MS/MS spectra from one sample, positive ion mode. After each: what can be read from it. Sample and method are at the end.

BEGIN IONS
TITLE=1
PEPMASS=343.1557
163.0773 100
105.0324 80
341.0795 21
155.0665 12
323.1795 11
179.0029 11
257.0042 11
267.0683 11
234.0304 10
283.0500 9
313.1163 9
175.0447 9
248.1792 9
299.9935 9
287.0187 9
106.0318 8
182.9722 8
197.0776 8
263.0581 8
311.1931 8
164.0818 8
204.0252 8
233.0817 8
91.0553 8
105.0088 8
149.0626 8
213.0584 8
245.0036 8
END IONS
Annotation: Ion formula probably C20H23O5+. Some main peaks are unassigned, so the spectrum may be mixed. Retention time: 3.1 min.

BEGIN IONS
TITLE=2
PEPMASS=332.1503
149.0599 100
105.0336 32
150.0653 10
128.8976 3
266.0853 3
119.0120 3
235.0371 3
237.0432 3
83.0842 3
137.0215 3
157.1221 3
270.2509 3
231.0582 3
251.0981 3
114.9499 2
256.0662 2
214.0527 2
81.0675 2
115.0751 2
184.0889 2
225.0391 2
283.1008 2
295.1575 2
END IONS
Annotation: The ion is C18H22NO5+. A better scan would help confirm this. (p = 0.91). Retention time: 3.1 min.
Peak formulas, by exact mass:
149.0599 = C9H9O2+
105.0336 = C7H5O+

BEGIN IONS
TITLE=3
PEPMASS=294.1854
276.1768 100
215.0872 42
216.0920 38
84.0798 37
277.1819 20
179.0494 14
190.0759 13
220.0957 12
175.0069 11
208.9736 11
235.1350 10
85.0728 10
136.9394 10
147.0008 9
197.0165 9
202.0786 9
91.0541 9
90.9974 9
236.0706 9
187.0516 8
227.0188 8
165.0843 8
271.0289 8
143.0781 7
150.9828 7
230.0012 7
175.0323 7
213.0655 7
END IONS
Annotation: C20H24NO+; most likely C20H23NO as [M+H]+. No structure assigned. Retention time: 3.2 min.

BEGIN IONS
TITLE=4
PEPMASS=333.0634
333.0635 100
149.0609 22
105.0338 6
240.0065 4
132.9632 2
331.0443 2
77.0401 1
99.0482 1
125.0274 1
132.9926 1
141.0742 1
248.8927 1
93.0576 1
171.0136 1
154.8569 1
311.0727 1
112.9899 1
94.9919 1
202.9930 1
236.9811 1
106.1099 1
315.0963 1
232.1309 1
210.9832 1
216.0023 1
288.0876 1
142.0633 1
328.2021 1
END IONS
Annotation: Tentatively Sulfadimethoxine, COc1cc(NS(=O)(=O)c2ccc(N)cc2)nc(OC)n1 (C12H14N4O4S, [M+Na]+). Class: Benzene and substituted derivatives. Another ion of the same compound would help confirm this. (p = 0.70). Retention time: 3.2 min.
Peak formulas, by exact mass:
333.0635 = precursor
132.9926 = C2H6NaO3S+
125.0274 = C3H9O3S+
105.0338 = C7H5O+

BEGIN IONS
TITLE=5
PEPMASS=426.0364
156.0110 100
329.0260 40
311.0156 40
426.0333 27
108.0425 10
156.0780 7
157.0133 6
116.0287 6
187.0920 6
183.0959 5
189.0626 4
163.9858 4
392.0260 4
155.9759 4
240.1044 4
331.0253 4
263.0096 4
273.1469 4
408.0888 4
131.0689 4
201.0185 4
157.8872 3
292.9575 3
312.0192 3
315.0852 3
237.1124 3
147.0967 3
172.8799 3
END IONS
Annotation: C15H16N5O4S3+; most likely C15H15N5O4S3 as [M+H]+. No structure assigned. A better scan would help confirm this. (p = 0.79). Retention time: 3.1 min.
Chance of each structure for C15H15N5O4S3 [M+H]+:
Cc1nnc(NS(=O)(=O)c2ccc(NS(=O)(=O)c3ccc(N)cc3)cc2)s1 (in silico) (0.16)
not listed (0.84)
Peak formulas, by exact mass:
426.0333 = precursor
329.0260 = C10H11N5O4S2+•
311.0156 = C12H11N2O4S2+
189.0626 = C5H9N4O4+
156.0110 = C6H6NO2S+

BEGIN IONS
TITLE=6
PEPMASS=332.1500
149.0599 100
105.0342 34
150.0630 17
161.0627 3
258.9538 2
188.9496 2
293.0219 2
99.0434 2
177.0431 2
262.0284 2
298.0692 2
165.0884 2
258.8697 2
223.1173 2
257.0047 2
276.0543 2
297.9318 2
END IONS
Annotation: The ion is C18H22NO5+. A better scan would help confirm this. (p = 0.94). Retention time: 3.1 min.
Peak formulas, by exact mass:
149.0599 = C9H9O2+
105.0342 = C7H5O+

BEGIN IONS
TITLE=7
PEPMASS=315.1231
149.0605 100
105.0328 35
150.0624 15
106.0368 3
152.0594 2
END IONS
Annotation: Tentatively Diethylene glycol dibenzoate, O=C(OCCOCCOC(=O)c1ccccc1)c1ccccc1 (C18H18O5, [M+H]+). Class: Benzene and substituted derivatives. A better scan would help confirm this. (p = 0.68). Retention time: 3.0 min.
Chance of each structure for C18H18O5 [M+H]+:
Diethylene glycol dibenzoate, O=C(OCCOCCOC(=O)c1ccccc1)c1ccccc1 (0.68)
not listed (0.32)
Peak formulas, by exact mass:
149.0605 = C9H9O2+
105.0328 = C7H5O+

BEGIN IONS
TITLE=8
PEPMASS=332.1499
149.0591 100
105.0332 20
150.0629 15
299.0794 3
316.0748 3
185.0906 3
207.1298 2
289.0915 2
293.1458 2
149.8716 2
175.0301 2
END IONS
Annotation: The ion is C18H22NO5+. A better scan would help confirm this. (p = 0.91). Retention time: 3.0 min.
Peak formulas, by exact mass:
149.0591 = C9H9O2+
105.0332 = C7H5O+

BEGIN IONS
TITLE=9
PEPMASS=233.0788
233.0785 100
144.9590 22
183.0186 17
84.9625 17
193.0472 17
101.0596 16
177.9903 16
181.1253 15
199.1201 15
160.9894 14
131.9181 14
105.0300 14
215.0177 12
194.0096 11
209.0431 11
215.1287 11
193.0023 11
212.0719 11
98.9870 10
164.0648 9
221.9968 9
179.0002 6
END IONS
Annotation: The ion is C11H14NaO4+. Another ion of the same compound would help confirm this. Some main peaks are unassigned, so the spectrum may be mixed. Retention time: 3.0 min.

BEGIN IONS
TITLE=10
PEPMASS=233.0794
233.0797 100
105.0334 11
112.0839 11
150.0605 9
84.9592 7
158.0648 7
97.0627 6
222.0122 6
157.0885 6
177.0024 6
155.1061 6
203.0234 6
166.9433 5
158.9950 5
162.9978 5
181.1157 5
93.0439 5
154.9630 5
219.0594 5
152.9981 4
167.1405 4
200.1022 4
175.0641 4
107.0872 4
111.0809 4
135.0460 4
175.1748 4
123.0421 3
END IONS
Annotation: The ion is C11H14NaO4+. Another ion of the same compound would help confirm this. Retention time: 3.1 min.

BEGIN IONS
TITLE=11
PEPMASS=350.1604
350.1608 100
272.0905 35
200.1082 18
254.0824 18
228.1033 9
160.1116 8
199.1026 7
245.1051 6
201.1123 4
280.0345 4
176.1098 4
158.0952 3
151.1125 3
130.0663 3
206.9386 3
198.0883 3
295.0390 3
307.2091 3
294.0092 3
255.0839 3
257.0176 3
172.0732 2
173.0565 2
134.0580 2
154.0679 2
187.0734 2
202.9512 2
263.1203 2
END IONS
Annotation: Ion formula probably C18H24NO6+. A better scan would help confirm this. (p = 0.72). Retention time: 3.1 min.
Chance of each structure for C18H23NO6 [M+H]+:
CCOC(=O)C1(C#N)C(c2ccccc2)C(OC)(OC)C1(OC)OC (0.24)
CCOC(=O)c1[nH]c(C)c(-c2ccc(OC)c(OC)c2OC)c1CO (0.09)
not listed (0.67)
Peak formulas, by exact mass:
350.1608 = precursor
272.0905 = C15H14NO4+ (loss of C3H10O2)
254.0824 = C15H12NO3+ (loss of C3H12O3)
245.1051 = C14H15NO3+•
228.1033 = C14H14NO2+
200.1082 = C13H14NO+
160.1116 = C11H14N+
151.1125 = C10H15O+

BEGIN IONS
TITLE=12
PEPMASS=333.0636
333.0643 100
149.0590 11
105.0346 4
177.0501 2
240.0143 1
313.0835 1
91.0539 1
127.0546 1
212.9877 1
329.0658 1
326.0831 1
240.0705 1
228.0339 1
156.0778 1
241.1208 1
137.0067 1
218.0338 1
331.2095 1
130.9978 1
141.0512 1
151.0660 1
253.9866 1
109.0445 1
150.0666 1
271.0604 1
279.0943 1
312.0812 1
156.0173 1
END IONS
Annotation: Tentatively Sulfadimethoxine, COc1cc(NS(=O)(=O)c2ccc(N)cc2)nc(OC)n1 (C12H14N4O4S, [M+Na]+). Class: Benzene and substituted derivatives. Another ion of the same compound would help confirm this. (p = 0.51). Retention time: 3.2 min.
Peak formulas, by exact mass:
333.0643 = precursor
240.0705 = C11H14NO3S+ (loss of CN3NaO)
228.0339 = C9H10NO4S+
177.0501 = C6H8N3NaO2+•
150.0666 = C7H8N3O+
149.0590 = C9H9O2+
91.0539 = C7H7+

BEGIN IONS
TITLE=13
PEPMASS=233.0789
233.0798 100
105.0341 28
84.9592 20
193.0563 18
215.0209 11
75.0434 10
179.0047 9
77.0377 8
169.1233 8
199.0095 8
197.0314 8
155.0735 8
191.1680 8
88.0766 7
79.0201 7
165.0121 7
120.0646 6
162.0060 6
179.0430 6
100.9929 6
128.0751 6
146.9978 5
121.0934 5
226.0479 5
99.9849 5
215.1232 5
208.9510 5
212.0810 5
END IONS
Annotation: The ion is C11H14NaO4+. Another ion of the same compound would help confirm this. Retention time: 3.0 min.

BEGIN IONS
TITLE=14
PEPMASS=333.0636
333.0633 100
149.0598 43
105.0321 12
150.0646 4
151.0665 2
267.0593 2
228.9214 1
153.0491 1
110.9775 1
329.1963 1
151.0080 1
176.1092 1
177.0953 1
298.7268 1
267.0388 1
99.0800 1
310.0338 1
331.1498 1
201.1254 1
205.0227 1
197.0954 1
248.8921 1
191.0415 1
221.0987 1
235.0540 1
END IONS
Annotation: Likely Sulfadimethoxine, COc1cc(NS(=O)(=O)c2ccc(N)cc2)nc(OC)n1 (C12H14N4O4S, [M+Na]+). Another ion of the same compound would help confirm this. (p = 0.71). Retention time: 3.2 min.
Peak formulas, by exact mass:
333.0633 = precursor
149.0598 = C9H9O2+

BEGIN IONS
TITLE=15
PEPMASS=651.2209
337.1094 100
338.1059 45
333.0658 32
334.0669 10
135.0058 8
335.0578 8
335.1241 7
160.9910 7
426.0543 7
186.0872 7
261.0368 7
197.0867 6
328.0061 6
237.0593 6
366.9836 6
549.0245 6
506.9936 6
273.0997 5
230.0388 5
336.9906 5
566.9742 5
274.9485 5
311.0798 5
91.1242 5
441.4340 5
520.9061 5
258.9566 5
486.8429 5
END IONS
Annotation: Ion formula probably C36H36NaO10+. (p = 0.54). Retention time: 3.1 min.
Peak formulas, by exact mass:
337.1094 = C11H22NaO10+
335.1241 = C19H20NaO4+
261.0368 = C11H10NaO6+
135.0058 = C5H4NaO3+

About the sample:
MS platform: maXis
Sample metadata: run type: pooled QC
Project: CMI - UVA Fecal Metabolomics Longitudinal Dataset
Tags: CMI, GNPS, Fecal, Metabolomics
